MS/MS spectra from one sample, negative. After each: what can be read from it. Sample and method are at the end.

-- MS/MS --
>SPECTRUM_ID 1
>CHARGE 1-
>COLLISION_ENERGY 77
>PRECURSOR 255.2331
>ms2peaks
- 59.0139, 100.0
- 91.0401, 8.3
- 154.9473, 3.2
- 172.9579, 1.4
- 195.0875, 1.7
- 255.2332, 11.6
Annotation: Likely formula C16H32O2 ([M-H]-, ion C16H31O2-). The spectrum may be mixed. Elutes at 180 s.
Candidates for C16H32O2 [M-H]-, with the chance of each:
  0.28 Tetradecyl acetate, CCCCCCCCCCCCCCOC(C)=O
  0.72 other
Assigned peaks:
  59.0139: C2H3O2-
  255.2332: C16H31O2- precursor

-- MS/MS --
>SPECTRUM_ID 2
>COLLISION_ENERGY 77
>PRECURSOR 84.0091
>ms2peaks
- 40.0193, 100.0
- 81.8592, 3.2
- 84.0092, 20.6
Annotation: Ion formula C3H2NO2-; adduct and structure open. This scan alone may not settle the call. Elutes at 180 s.
Candidates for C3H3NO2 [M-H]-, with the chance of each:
  0.37 Cyanoacetic acid, N#CCC(=O)O
  0.63 other
Assigned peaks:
  40.0193: C2H2N- (CO2 lost)
  84.0092: C3H2NO2- precursor

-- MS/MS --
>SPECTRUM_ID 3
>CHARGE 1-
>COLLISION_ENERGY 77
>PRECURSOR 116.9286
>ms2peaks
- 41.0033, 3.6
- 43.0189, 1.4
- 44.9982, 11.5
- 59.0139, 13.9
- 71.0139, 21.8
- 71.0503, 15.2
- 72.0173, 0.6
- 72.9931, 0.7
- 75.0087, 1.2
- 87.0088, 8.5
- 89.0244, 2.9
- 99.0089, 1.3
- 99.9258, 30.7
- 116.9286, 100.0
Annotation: No annotation. The spectrum may be mixed. Elutes at 182 s.

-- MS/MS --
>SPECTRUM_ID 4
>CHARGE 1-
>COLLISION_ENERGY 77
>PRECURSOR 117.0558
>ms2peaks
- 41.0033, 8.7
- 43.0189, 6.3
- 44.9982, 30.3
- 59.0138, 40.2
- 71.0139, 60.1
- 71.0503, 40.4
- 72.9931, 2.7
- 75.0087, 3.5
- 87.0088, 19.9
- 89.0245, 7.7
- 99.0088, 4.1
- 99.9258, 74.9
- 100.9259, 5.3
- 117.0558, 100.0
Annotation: Ion formula C5H9O3-; adduct and structure open. Class: Fatty Acyls. The spectrum may be mixed. Elutes at 184 s.
Assigned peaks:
  41.0033: C2HO- (C3H8O2 lost)
  43.0189: C2H3O- (C3H6O2 lost)
  44.9982: CHO2- (C4H8O lost)
  59.0138: C2H3O2- (C3H6O lost)
  71.0139: C3H3O2- (C2H6O lost)
  71.0503: C4H7O- (CH2O2 lost)
  75.0087: C2H3O3- (C3H6 lost)
  87.0088: C3H3O3- (C2H6 lost)
  89.0245: C3H5O3- (C2H4 lost)
  117.0558: C5H9O3- precursor

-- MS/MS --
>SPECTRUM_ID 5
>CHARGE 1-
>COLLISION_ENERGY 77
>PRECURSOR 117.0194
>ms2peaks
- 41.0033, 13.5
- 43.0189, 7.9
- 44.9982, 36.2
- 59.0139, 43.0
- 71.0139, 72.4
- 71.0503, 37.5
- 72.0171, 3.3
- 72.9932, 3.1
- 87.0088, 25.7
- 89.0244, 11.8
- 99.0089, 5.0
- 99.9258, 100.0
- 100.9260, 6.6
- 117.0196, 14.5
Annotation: Ion formula C4H5O4-; adduct and structure open. The spectrum may be mixed. Elutes at 185 s.
Assigned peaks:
  41.0033: C2HO- (C2H4O3 lost)
  43.0189: C2H3O- (C2H2O3 lost)
  44.9982: CHO2- (C3H4O2 lost)
  59.0139: C2H3O2- (C2H2O2 lost)
  71.0139: C3H3O2- (CH2O2 lost)
  87.0088: C3H3O3- (CH2O lost)
  89.0244: C3H5O3- (CO lost)
  99.0089: C4H3O3- (H2O lost)
  117.0196: C4H5O4- precursor

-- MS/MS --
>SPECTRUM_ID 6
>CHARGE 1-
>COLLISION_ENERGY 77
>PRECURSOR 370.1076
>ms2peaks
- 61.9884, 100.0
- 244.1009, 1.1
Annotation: Tentative composition C15H20N3O6S-. This scan alone may not settle the call. Elutes at 185 s.

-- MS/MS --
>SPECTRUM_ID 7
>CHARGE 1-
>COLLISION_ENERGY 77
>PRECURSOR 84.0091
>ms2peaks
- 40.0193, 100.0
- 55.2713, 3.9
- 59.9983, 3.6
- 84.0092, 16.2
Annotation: Ion formula C3H2NO2-; adduct and structure open. This scan alone may not settle the call. Elutes at 186 s.
Candidates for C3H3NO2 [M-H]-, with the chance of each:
  0.15 Cyanoacetic acid, N#CCC(=O)O
  0.85 other
Assigned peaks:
  40.0193: C2H2N- (CO2 lost)
  84.0092: C3H2NO2- precursor

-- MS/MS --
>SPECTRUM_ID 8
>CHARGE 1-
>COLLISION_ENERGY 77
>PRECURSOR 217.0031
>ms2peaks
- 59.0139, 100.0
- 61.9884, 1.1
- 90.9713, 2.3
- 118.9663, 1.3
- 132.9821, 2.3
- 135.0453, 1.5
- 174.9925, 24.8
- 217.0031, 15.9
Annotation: Ranked ion formulas (unconfirmed): C4H11O6P2-, score 0.25. Precursor loses C2H2O to 174.9925. Fragments with one fitting formula: 59.0139 C2H3O2-. Elutes at 188 s.

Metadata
Organism: Mus musculus
Instrument: Thermo orbitrap exploris 240
This injection: material: differentiated brown adipocytes; treatment: 13C-labelled BCAA (Leu, Ile, Val) tracer; time: 2 h; genotype: control (empty vector); chromatography: HILIC; ACQUITY UPLC BEH Amide (100 × 2.1mm, 1.7um); Cell
Dataset: 13C BCAA tracing in differentiated brown adipocyte
